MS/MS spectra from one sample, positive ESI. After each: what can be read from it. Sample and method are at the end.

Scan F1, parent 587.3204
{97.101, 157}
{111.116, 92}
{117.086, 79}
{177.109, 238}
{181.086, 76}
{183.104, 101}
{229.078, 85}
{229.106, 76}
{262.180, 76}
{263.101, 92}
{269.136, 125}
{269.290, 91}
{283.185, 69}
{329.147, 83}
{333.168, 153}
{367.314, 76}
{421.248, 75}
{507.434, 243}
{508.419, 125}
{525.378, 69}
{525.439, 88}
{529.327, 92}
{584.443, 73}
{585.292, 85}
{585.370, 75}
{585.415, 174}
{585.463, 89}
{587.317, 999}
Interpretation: By mass alone: 111.116 C8H15+, 97.101 C7H13+. Eluted at 8.3 min.

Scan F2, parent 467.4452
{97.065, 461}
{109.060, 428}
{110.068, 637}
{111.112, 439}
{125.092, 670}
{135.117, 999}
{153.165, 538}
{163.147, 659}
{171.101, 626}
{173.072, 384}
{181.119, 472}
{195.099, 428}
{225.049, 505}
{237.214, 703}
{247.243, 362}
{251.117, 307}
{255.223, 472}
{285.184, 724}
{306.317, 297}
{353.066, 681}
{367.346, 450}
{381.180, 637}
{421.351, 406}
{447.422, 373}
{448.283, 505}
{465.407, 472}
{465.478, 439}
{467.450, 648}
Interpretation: By mass alone: 153.165 C11H21+, 135.117 C10H15+. Eluted at 9.8 min.

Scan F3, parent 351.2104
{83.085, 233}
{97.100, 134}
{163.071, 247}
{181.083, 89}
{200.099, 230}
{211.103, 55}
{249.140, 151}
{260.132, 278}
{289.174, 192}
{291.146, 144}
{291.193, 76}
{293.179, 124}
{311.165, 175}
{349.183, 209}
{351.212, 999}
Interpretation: By mass alone: 97.100 C7H13+, 83.085 C6H11+. Eluted at 9.9 min.

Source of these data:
Organism or sample type: Homo sapiens
Mass spectrometer: maXis
Preparation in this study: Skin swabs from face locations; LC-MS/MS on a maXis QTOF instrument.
Time: day 1, 0 hours after first use
Treatment: Colgate facial cleanser
Material: facial skin swab
Data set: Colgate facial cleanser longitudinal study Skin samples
Keywords: Facial cleanser, skin, temporal
Repository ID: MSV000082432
